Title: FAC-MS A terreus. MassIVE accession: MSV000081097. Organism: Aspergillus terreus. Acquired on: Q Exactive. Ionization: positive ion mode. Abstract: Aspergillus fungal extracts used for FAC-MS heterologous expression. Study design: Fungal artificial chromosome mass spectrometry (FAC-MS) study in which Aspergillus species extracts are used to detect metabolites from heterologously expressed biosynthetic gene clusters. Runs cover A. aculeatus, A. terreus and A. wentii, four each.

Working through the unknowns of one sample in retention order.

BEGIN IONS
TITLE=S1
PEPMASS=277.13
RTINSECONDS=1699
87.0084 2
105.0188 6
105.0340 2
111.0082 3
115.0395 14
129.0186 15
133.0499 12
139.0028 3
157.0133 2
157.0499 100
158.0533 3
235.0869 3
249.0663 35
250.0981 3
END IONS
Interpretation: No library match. Formula: undetermined. Small ions: 157.0499 C7H9O4+, 133.0499 C5H9O4+, 129.0186 C5H5O4+, 115.0395 C5H7O3+, 105.0188 C3H5O4+.

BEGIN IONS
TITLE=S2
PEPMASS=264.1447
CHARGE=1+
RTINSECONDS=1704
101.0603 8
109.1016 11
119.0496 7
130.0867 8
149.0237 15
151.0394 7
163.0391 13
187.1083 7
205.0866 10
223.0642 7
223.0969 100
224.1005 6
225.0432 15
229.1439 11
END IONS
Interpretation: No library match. Formula: undetermined. Small ions: 130.0867 C6H12NO2+, 101.0603 C5H9O2+.

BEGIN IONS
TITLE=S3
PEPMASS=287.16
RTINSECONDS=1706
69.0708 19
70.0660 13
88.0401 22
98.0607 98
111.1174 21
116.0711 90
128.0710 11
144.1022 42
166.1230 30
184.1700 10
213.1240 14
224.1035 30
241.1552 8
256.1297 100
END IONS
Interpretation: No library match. Formula: undetermined. Small ions: 166.1230 C10H16NO+, 144.1022 C7H14NO2+, 128.0710 C6H10NO2+, 116.0711 C5H10NO2+, 111.1174 C8H15+, 98.0607 C5H8NO+.

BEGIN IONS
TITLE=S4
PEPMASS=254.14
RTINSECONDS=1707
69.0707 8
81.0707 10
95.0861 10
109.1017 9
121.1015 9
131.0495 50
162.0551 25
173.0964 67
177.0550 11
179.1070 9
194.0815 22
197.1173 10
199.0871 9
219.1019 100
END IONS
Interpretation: Reads as calcium adduct ion (CaC7H24N3O4+).

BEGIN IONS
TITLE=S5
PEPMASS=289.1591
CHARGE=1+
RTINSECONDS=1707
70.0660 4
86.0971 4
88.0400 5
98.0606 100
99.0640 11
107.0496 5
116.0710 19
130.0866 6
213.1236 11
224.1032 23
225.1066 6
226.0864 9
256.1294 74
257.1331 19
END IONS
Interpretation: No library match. Formula: undetermined. Small ions: 130.0866 C6H12NO2+, 116.0710 C5H10NO2+, 107.0496 C7H7O+, 98.0606 C5H8NO+.

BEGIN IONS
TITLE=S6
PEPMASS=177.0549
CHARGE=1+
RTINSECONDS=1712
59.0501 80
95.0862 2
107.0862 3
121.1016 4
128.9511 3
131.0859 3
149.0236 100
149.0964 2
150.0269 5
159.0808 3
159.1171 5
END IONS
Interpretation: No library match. Formula: undetermined.

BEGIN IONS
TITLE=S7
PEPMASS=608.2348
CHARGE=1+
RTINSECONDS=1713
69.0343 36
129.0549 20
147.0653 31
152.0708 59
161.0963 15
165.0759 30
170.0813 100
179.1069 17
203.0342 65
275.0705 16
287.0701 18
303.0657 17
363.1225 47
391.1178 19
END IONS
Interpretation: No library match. Formula: undetermined. Small ions: 170.0813 C8H12NO3+, 165.0759 C6H13O5+, 152.0708 C8H10NO2+, 147.0653 C6H11O4+, 129.0549 C6H9O3+.

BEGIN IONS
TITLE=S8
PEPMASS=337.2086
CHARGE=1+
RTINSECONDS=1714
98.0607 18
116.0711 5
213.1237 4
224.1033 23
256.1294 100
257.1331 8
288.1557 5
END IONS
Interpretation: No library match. Formula: undetermined. Small ions: 116.0711 C5H10NO2+, 98.0607 C5H8NO+.

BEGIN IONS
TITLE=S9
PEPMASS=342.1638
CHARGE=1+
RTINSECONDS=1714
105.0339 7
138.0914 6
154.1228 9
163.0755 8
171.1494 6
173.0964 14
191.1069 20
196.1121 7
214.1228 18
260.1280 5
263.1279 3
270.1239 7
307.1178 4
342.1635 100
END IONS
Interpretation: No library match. Formula: undetermined. Small ions: 171.1494 C9H19N2O+, 154.1228 C9H16NO+, 138.0914 C8H12NO+.

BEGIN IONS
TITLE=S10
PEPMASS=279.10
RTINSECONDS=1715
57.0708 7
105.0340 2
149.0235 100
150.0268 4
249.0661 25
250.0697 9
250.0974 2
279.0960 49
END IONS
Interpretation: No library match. Formula: undetermined.

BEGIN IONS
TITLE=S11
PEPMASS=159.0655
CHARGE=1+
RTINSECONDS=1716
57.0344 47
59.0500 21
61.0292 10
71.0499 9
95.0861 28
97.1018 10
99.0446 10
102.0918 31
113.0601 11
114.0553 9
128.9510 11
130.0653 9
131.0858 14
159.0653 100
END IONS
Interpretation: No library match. Formula: undetermined. Small ions: 114.0553 C5H8NO2+, 113.0601 C6H9O2+, 99.0446 C5H7O2+.

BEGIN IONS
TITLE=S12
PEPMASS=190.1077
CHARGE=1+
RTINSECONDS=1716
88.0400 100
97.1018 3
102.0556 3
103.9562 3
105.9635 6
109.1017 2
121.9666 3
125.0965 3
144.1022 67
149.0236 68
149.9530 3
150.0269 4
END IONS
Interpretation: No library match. Formula: undetermined. Small ions: 144.1022 C7H14NO2+.

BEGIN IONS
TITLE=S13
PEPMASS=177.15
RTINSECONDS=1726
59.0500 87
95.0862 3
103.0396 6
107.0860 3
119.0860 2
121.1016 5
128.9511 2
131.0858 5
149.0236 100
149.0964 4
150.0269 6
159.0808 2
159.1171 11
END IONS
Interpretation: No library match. Formula: undetermined.

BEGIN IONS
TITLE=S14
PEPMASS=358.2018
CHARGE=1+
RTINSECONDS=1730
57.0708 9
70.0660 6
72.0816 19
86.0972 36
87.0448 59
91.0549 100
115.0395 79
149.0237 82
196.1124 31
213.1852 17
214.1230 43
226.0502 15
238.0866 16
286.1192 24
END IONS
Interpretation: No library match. Formula: undetermined. Small ions: 115.0395 C5H7O3+.

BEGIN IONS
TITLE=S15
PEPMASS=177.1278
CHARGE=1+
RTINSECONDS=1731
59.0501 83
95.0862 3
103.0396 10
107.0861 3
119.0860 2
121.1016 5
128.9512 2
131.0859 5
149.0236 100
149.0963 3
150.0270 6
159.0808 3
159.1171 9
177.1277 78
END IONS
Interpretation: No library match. Formula: undetermined. Small ions: 159.1171 C12H15+, 121.1016 C9H13+.

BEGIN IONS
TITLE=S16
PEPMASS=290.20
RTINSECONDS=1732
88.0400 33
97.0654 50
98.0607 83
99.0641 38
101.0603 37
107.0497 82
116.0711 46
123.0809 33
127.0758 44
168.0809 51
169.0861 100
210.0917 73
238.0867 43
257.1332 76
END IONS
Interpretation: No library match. Formula: undetermined. Small ions: 98.0607 C5H8NO+, 97.0654 C6H9O+.

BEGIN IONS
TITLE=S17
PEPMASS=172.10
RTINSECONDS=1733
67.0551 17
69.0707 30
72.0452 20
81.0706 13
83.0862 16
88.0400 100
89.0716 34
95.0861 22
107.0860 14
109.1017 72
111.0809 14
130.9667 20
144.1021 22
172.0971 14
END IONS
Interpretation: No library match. Formula: undetermined. Small ions: 109.1017 C8H13+, 95.0861 C7H11+.

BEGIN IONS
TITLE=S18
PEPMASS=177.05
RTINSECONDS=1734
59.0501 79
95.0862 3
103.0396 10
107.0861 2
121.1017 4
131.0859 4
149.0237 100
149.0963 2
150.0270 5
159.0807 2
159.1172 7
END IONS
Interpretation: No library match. Formula: undetermined. Small ions: 103.0396 C4H7O3+.

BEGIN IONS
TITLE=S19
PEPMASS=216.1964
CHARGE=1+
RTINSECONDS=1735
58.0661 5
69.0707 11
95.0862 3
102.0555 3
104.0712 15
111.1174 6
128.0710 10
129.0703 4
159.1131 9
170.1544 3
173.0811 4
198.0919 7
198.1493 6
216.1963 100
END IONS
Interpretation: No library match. Formula: undetermined. Small ions: 170.1544 C10H20NO+, 111.1174 C8H15+, 104.0712 C4H10NO2+, 102.0555 C4H8NO2+.

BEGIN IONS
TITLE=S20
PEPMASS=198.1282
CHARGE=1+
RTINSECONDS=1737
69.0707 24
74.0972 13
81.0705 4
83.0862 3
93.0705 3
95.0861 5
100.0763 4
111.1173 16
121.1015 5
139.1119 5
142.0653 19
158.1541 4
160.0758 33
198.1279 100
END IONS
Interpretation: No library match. Formula: undetermined. Small ions: 142.0653 C10H8N+, 93.0705 C7H9+.

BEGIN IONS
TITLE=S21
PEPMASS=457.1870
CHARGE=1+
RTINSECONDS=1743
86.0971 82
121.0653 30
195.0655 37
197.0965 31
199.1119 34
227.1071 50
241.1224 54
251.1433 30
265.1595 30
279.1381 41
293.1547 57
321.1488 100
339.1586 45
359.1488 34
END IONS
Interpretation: Reads as calcium adduct ion (CaC16H35NO11+).

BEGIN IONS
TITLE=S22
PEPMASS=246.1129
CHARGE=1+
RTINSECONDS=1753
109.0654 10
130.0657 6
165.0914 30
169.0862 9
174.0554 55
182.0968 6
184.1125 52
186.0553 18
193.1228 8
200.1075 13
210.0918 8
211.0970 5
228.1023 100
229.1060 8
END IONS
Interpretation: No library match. Formula: undetermined. Small ions: 165.0914 C10H13O2+, 130.0657 C9H8N+, 109.0654 C7H9O+.

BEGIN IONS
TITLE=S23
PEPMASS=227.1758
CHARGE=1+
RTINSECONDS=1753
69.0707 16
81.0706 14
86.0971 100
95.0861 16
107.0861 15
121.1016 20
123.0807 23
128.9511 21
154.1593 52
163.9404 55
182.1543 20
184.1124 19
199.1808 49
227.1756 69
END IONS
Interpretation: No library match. Formula: undetermined. Small ions: 154.1593 C10H20N+, 123.0807 C8H11O+, 121.1016 C9H13+, 107.0861 C8H11+, 95.0861 C7H11+.

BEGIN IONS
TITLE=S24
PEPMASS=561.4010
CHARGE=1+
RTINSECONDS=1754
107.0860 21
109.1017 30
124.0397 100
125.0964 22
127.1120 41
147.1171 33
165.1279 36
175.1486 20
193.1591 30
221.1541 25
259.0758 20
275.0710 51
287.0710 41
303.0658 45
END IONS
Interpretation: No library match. Formula: undetermined. Small ions: 165.1279 C11H17O+, 147.1171 C11H15+, 127.1120 C8H15O+, 125.0964 C8H13O+, 124.0397 C6H6NO2+, 109.1017 C8H13+, 107.0860 C8H11+.

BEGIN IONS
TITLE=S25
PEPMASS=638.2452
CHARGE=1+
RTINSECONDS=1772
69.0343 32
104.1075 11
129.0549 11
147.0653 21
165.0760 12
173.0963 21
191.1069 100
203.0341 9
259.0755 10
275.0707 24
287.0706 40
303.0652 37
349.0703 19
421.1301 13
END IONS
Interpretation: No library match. Formula: undetermined. Small ions: 165.0760 C6H13O5+, 147.0653 C6H11O4+, 129.0549 C6H9O3+, 104.1075 C5H14NO+.

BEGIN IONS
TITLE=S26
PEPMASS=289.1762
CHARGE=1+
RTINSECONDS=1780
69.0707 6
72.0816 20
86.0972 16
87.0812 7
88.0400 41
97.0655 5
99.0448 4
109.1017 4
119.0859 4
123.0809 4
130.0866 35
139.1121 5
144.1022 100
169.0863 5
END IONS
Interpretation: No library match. Formula: undetermined. Small ions: 144.1022 C7H14NO2+, 139.1121 C9H15O+, 130.0866 C6H12NO2+, 97.0655 C6H9O+.

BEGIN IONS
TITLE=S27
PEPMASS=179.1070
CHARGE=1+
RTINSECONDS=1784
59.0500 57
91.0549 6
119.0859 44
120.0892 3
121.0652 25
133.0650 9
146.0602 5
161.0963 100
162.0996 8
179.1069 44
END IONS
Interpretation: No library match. Formula: undetermined. Small ions: 121.0652 C8H9O+, 119.0859 C9H11+, 91.0549 C7H7+.

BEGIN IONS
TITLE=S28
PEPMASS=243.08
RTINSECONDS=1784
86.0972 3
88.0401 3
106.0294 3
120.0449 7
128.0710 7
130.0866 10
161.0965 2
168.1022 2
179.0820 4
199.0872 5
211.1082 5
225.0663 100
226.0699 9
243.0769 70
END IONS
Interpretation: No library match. Formula: undetermined. Small ions: 130.0866 C6H12NO2+, 128.0710 C6H10NO2+.

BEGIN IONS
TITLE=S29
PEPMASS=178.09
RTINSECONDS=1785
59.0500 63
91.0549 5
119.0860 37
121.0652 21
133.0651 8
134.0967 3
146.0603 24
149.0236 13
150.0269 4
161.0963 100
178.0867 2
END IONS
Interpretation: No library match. Formula: undetermined.
